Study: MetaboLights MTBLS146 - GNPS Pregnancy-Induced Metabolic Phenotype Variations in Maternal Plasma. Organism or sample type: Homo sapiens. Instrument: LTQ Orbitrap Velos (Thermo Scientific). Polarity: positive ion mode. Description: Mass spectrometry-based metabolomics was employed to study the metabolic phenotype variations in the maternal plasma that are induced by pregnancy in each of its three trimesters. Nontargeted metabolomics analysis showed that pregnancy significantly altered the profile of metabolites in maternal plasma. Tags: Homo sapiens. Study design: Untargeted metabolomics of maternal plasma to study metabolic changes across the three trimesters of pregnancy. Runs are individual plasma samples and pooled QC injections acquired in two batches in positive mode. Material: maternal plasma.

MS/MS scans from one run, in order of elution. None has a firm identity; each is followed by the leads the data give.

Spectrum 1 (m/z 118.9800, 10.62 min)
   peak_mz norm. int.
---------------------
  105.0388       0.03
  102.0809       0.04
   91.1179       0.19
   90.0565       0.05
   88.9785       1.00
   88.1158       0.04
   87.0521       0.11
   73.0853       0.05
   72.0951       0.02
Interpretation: Reads as inorganic or metal-containing ion. A better scan would help confirm this. (p = 0.78)

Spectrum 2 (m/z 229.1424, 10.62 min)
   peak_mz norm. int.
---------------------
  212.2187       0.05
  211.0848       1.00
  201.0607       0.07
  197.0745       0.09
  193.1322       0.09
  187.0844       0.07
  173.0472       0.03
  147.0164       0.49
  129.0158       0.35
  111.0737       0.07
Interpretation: Best ion formula, uncertain: C12H21O4+. A better scan would help confirm this. Much of the strong signal is not assigned to this ion.

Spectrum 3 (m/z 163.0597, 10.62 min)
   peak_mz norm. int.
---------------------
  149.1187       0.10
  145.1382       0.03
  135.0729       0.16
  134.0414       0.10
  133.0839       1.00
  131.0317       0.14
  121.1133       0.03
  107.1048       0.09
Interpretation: Best ion formula, uncertain: C6H11O5+. A better scan would help confirm this. Much of the strong signal is not assigned to this ion.

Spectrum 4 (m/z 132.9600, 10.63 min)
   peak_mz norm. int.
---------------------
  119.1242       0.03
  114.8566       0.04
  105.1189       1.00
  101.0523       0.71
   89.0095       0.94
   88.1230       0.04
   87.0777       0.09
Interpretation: Reads as inorganic or metal-containing ion. A better scan would help confirm this. (p = 0.78)

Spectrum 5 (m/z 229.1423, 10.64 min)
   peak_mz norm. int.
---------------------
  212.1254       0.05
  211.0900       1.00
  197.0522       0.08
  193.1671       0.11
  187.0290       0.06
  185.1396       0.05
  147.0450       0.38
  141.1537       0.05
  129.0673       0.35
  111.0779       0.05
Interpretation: Best ion formula, uncertain: C12H21O4+. A better scan would help confirm this. Much of the strong signal is not assigned to this ion.

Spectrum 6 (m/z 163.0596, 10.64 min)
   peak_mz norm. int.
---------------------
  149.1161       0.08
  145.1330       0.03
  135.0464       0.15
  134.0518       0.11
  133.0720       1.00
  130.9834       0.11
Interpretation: Best ion formula, uncertain: C6H11O5+. A better scan would help confirm this. Much of the strong signal is not assigned to this ion.

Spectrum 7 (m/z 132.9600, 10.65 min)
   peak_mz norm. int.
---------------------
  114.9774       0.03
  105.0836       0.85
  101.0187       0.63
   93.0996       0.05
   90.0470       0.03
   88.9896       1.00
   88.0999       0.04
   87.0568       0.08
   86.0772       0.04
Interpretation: Reads as inorganic or metal-containing ion. A better scan would help confirm this. (p = 0.78)

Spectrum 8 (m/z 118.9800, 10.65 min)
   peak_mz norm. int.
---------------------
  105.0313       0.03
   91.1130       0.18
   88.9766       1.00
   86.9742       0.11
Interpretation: Reads as inorganic or metal-containing ion. (p = 0.65)

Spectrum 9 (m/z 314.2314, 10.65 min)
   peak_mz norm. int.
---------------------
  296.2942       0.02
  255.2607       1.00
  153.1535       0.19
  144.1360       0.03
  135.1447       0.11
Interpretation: Best ion formula, uncertain: C17H32NO4+. A better scan would help confirm this. Much of the strong signal is not assigned to this ion.

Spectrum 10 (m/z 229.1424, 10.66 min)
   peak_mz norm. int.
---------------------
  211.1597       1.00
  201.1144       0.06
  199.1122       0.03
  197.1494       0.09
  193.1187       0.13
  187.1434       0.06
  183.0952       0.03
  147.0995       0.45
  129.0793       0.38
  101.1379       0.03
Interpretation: Best ion formula, uncertain: C12H21O4+. A better scan would help confirm this. Much of the strong signal is not assigned to this ion.

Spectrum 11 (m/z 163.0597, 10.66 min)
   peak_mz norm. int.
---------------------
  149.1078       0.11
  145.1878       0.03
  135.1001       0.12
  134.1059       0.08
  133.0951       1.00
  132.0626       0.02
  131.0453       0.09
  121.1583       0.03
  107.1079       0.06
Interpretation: Best ion formula, uncertain: C6H11O5+. A better scan would help confirm this. Much of the strong signal is not assigned to this ion.

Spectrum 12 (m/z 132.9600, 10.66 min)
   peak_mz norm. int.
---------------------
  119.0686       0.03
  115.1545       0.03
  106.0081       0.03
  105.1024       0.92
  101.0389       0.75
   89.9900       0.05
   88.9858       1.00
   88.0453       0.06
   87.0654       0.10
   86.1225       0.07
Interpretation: Reads as inorganic or metal-containing ion. A better scan would help confirm this. (p = 0.78)

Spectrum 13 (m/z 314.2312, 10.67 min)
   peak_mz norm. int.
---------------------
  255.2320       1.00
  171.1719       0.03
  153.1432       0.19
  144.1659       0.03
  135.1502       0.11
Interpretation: Best ion formula, uncertain: C17H32NO4+. A better scan would help confirm this. (p = 0.64).
Peak formulas, by exact mass: 255.2320 C16H31O2+ loss of CHNO2

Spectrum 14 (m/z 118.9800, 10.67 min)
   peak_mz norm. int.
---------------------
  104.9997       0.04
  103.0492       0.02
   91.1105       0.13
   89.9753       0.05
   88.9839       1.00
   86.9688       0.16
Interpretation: Reads as inorganic or metal-containing ion. (p = 0.65)

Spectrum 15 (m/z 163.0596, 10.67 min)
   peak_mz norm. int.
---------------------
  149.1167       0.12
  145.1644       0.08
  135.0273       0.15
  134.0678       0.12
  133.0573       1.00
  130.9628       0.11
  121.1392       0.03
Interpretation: Best ion formula, uncertain: C6H11O5+. A better scan would help confirm this. Much of the strong signal is not assigned to this ion.

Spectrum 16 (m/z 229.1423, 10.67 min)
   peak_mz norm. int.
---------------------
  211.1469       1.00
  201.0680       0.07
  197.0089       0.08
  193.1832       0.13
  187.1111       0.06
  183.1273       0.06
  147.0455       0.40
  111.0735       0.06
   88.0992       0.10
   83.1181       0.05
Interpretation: Best ion formula, uncertain: C12H21O4+. A better scan would help confirm this. Much of the strong signal is not assigned to this ion.

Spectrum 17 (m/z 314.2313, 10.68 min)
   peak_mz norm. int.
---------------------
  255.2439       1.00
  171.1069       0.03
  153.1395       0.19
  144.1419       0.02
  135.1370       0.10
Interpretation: Best ion formula, uncertain: C17H32NO4+. A better scan would help confirm this. Much of the strong signal is not assigned to this ion.

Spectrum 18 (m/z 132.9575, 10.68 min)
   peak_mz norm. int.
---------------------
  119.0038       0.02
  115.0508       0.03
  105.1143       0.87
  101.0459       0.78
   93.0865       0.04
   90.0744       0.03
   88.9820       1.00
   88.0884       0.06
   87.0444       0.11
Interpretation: Reads as inorganic or metal-containing ion. A better scan would help confirm this. (p = 0.69)

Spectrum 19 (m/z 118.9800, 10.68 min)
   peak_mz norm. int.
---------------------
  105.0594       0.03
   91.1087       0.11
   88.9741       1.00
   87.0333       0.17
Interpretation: Reads as inorganic or metal-containing ion. A better scan would help confirm this. (p = 0.78)

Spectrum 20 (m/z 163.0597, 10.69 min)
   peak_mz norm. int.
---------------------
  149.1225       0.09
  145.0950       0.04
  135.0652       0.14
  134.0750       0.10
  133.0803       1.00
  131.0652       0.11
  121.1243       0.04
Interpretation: Best ion formula, uncertain: C6H11O5+. A better scan would help confirm this. Much of the strong signal is not assigned to this ion.

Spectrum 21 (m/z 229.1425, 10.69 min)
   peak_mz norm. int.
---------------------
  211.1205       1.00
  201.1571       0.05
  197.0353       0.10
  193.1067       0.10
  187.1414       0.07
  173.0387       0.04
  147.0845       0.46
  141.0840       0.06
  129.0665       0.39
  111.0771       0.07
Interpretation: Best ion formula, uncertain: C12H21O4+. A better scan would help confirm this. Much of the strong signal is not assigned to this ion.

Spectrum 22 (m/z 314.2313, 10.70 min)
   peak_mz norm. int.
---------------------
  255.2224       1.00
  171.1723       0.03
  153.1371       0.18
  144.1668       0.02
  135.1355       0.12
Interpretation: Best ion formula, uncertain: C17H32NO4+. A better scan would help confirm this. Much of the strong signal is not assigned to this ion.

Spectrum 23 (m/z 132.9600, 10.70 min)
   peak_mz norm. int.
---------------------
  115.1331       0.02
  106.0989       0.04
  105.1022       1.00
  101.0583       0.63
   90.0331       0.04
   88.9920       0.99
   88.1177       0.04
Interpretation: Reads as inorganic or metal-containing ion. A better scan would help confirm this. (p = 0.78)

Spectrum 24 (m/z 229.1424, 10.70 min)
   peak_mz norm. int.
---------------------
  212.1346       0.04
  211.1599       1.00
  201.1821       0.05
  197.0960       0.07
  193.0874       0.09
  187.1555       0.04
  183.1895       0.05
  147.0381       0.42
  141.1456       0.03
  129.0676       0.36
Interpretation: Best ion formula, uncertain: C12H21O4+. A better scan would help confirm this. Much of the strong signal is not assigned to this ion.

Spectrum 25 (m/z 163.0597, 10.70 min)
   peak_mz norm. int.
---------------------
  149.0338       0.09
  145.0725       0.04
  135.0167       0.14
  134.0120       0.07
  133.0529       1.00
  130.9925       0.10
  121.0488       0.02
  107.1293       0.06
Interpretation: Best ion formula, uncertain: C6H11O5+. A better scan would help confirm this.

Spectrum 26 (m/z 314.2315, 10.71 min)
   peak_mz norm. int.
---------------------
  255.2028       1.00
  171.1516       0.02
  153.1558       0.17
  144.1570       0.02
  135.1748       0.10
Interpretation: Best ion formula, uncertain: C17H32NO4+. A better scan would help confirm this. Much of the strong signal is not assigned to this ion.

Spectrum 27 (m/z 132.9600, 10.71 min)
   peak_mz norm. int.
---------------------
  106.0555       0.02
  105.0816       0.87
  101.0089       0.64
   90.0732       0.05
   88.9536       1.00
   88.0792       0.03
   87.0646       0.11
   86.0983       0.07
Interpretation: Reads as inorganic or metal-containing ion. A better scan would help confirm this. (p = 0.78)

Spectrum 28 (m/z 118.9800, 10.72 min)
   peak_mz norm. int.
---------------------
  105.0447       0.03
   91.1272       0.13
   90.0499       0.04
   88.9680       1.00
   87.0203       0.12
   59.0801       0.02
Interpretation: Reads as inorganic or metal-containing ion. A better scan would help confirm this. (p = 0.78)

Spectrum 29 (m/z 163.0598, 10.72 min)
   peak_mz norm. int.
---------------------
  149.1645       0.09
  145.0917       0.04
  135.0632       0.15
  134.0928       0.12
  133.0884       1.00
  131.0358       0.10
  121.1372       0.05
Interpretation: Best ion formula, uncertain: C6H11O5+. A better scan would help confirm this. Much of the strong signal is not assigned to this ion.

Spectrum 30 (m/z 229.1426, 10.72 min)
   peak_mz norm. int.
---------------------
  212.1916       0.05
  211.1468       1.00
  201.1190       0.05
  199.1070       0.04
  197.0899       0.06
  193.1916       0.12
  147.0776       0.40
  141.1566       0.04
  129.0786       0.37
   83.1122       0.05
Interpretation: Ion formula C12H21O4+; adduct and structure open. A better scan would help confirm this. Much of the strong signal is not assigned to this ion.

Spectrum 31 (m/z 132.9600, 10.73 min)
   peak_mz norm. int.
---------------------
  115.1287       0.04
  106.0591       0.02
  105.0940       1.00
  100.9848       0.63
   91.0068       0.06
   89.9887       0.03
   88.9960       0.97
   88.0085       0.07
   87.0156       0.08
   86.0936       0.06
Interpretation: Reads as inorganic or metal-containing ion. A better scan would help confirm this. (p = 0.78)

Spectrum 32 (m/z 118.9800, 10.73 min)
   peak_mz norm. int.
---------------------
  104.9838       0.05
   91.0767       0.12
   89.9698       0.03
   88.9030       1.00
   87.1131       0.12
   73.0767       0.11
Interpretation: Reads as inorganic or metal-containing ion. A better scan would help confirm this. (p = 0.78)

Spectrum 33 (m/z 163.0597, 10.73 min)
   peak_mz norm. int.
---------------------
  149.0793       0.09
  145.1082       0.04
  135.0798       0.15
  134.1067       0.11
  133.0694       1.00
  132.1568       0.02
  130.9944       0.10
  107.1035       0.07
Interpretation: Best ion formula, uncertain: C6H11O5+. A better scan would help confirm this. Much of the strong signal is not assigned to this ion.

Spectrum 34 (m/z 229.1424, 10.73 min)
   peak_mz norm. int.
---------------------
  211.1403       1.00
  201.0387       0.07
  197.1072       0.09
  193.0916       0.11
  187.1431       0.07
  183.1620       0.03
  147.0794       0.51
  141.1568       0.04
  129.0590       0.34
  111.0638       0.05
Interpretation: Best ion formula, uncertain: C12H21O4+. A better scan would help confirm this. Much of the strong signal is not assigned to this ion.
